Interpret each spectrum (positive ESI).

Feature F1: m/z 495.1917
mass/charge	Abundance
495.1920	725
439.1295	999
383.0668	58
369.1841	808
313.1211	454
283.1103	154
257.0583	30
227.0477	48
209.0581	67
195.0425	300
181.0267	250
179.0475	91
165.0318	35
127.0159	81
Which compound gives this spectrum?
Losses from the precursor: C4H8 to 439.1295. Ranked ion formulas (unconfirmed): C21H37O9P2+ (score 0.71, explains 98%). If right, neutral C21H36O9P2, [M+H]+. Assuming C21H37O9P2+: fragment formulas: 439.1295 C17H29O9P2+, 383.0668 C13H21O9P2+, 369.1841 C19H30O5P+, 313.1211 C15H22O5P+, 283.1103 C14H20O4P+, 227.0477 C10H12O4P+, 209.0581 C7H14O5P+, 195.0425 C6H12O5P+, 181.0267 C5H10O5P+, 179.0475 C6H12O4P+, 127.0159 C2H8O4P+. Eluted at 4.2 min.

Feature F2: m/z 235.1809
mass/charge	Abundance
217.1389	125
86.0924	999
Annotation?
Likely formula C14H22N2O ([M+H]+, ion C14H23N2O+). Eluted at 4.3 min.

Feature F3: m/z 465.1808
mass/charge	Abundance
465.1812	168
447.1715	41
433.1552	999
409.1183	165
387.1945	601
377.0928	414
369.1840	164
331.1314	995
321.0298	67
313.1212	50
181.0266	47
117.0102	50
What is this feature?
Losses from the precursor: CH4O to 433.1552, C4H8 to 409.1183. Ranked ion formulas (unconfirmed): C20H35O8P2+ (score 0.62, explains 100%). If right, neutral C20H34O8P2, [M+H]+. Assuming C20H35O8P2+: fragment formulas: 447.1715 C20H33O7P2+, 433.1552 C19H31O7P2+, 409.1183 C16H27O8P2+, 377.0928 C15H23O7P2+, 369.1840 C19H30O5P+, 321.0298 C11H15O7P2+, 313.1212 C15H22O5P+, 181.0266 C5H10O5P+. Eluted at 4.3 min.

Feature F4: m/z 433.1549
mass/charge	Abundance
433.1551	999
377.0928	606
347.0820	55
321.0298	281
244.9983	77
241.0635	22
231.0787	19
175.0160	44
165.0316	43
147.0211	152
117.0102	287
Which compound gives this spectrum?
Ion formula probably C19H31O7P2+. Eluted at 4.3 min.
Annotated peaks: 147.0211 = C5H8O3P+ | 165.0316 = C5H10O4P+ | 175.0160 = C6H8O4P+ | 244.9983 = C5H11O7P2+ | 321.0298 = C11H15O7P2+ | 347.0820 = C14H21O6P2+ | 377.0928 = C15H23O7P2+ | 433.1551 = C19H31O7P2+ precursor
Structure candidates for C19H30O7P2 [M+H]+, most likely first: 16% CC(C)(C)c1ccc(OP2(=O)OCC3(COP(=O)(O)C3)CO2)c(C(C)(C)C)c1 (in silico) | 84% something else

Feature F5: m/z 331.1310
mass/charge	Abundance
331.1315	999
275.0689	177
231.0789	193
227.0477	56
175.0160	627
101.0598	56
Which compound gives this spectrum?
Ion formula probably C15H24O6P+. Eluted at 4.5 min.
Annotated peaks: 101.0598 = C5H9O2+ | 175.0160 = C6H8O4P+ | 227.0477 = C10H12O4P+ | 231.0789 = C10H16O4P+ | 275.0689 = C11H16O6P+ | 331.1315 = C15H24O6P+ precursor
Structure candidates for C15H23O6P [M+H]+, most likely first: 15% CCCCOP(=O)(OCC1(CO)COC1)Oc1ccccc1 (in silico) | 85% something else

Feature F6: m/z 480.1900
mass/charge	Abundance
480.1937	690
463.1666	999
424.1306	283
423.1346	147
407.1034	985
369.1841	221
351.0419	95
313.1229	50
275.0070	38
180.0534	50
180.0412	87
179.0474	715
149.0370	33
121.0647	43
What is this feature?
Ranked ion formulas (unconfirmed): C25H32NNaO5P+ (score 0.81, explains 79%). If right, neutral C25H32NO5P, [M+Na]+. Assuming C25H32NNaO5P+: main product ions: 463.1666 C25H29NaO5P+, 424.1306 C21H24NNaO5P+, 423.1346 C22H25NaO5P+, 407.1034 C21H21NaO5P+, 313.1229 C22H17O2+, 121.0647 C8H9O+. Eluted at 4.3 min.

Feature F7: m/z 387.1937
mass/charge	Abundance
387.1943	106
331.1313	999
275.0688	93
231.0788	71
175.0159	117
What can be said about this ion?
Ion formula probably C22H23N6O+. Another ion of the same compound would help confirm this. Eluted at 4.5 min.
Annotated peaks: 331.1313 = C18H15N6O+ | 387.1943 = C22H23N6O+ precursor

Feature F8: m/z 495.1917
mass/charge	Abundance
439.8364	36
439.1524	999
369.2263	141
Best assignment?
Ranked ion formulas (unconfirmed): C22H31N4O7S+ (score 0.10, explains 90%). Eluted at 4.2 min.

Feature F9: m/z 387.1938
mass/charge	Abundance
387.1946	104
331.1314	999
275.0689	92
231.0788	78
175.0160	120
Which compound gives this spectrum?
Losses from the precursor: C4H8 to 331.1314. Ranked ion formulas (unconfirmed): C19H32O6P+ (score 0.52, explains 100%); C24H28NaO3+ (score 0.08, explains 100%). Assuming C19H32O6P+: fragments: 331.1314 C15H24O6P+, 275.0689 C11H16O6P+, 231.0788 C10H16O4P+, 175.0160 C6H8O4P+. Eluted at 4.4 min.

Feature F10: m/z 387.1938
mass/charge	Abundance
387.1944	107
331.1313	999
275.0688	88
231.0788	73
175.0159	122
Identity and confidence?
Losses from the precursor: C4H8 to 331.1313. Ranked ion formulas (unconfirmed): C19H32O6P+ (score 0.56, explains 100%); C24H28NaO3+ (score 0.09, explains 100%). Assuming C19H32O6P+: peaks explained: 331.1313 C15H24O6P+, 275.0688 C11H16O6P+, 231.0788 C10H16O4P+, 175.0159 C6H8O4P+. Eluted at 4.2 min.

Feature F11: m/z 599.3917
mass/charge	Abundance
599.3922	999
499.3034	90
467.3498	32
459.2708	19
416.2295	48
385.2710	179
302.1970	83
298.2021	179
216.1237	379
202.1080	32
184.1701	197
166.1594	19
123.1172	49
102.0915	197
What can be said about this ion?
Ranked ion formulas (unconfirmed): C31H55N2O9+ (score 0.53, explains 100%). Assuming C31H55N2O9+: fragments: 499.3034 C25H43N2O8+, 467.3498 C26H47N2O5+, 459.2708 C22H39N2O8+, 416.2295 C20H34NO8+, 385.2710 C20H37N2O5+, 302.1970 C15H28NO5+, 298.2021 C16H28NO4+, 216.1237 C10H18NO4+, 202.1080 C9H16NO4+, 184.1701 C11H22NO+, 166.1594 C11H20N+, 123.1172 C9H15+, 102.0915 C5H12NO+. Eluted at 4.4 min.

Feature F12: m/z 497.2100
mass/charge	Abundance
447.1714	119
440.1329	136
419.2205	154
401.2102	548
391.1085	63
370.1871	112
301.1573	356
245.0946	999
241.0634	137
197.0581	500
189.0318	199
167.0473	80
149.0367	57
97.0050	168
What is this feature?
Ion formula probably C21H39O9P2+. Eluted at 4.3 min.
Annotated peaks: 97.0050 = CH6O3P+ | 149.0367 = C5H10O3P+ | 167.0473 = C5H12O4P+ | 189.0318 = C7H10O4P+ | 197.0581 = C6H14O5P+ | 241.0634 = C11H14O4P+ | 245.0946 = C11H18O4P+ | 301.1573 = C15H26O4P+ | 401.2102 = C20H34O6P+ | 447.1714 = C20H33O7P2+

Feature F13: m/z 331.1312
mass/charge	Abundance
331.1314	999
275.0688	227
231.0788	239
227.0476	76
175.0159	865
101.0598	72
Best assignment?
Ion formula probably C15H24O6P+. Eluted at 4.3 min.
Annotated peaks: 101.0598 = C5H9O2+ | 175.0159 = C6H8O4P+ | 227.0476 = C10H12O4P+ | 231.0788 = C10H16O4P+ | 275.0688 = C11H16O6P+ | 331.1314 = C15H24O6P+ precursor
Structure candidates for C15H23O6P [M+H]+, most likely first: 15% CCCCOP(=O)(OCC1(CO)COC1)Oc1ccccc1 (in silico) | 85% something else

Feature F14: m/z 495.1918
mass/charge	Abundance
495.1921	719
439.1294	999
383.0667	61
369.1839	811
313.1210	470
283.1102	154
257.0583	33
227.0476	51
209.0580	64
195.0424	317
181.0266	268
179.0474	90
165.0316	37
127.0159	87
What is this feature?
Losses from the precursor: C4H8 to 439.1294. Ranked ion formulas (unconfirmed): C21H37O9P2+ (score 0.83, explains 100%). If right, neutral C21H36O9P2, [M+H]+. Assuming C21H37O9P2+: fragments: 439.1294 C17H29O9P2+, 383.0667 C13H21O9P2+, 369.1839 C19H30O5P+, 313.1210 C15H22O5P+, 283.1102 C14H20O4P+, 227.0476 C10H12O4P+, 209.0580 C7H14O5P+, 195.0424 C6H12O5P+, 181.0266 C5H10O5P+, 179.0474 C6H12O4P+, 127.0159 C2H8O4P+. Eluted at 4.4 min.

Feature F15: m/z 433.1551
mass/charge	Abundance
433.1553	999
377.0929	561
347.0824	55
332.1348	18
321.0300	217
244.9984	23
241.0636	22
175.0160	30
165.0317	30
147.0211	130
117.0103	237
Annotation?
Ion formula probably C19H31O7P2+. Eluted at 4.4 min.
Annotated peaks: 147.0211 = C5H8O3P+ | 165.0317 = C5H10O4P+ | 175.0160 = C6H8O4P+ | 244.9984 = C5H11O7P2+ | 321.0300 = C11H15O7P2+ | 347.0824 = C14H21O6P2+ | 377.0929 = C15H23O7P2+ | 433.1553 = C19H31O7P2+ precursor
Structure candidates for C19H30O7P2 [M+H]+, most likely first: 16% CC(C)(C)c1ccc(OP2(=O)OCC3(COP(=O)(O)C3)CO2)c(C(C)(C)C)c1 (in silico) | 84% something else

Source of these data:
Species: Homo sapiens
Instrument: LTQ Velos ETD
Sample: method: LC-MS/MS lipidomics, positive mode; material: cerebrospinal fluid; clinical group: reference population, no known metabolic disease
Project: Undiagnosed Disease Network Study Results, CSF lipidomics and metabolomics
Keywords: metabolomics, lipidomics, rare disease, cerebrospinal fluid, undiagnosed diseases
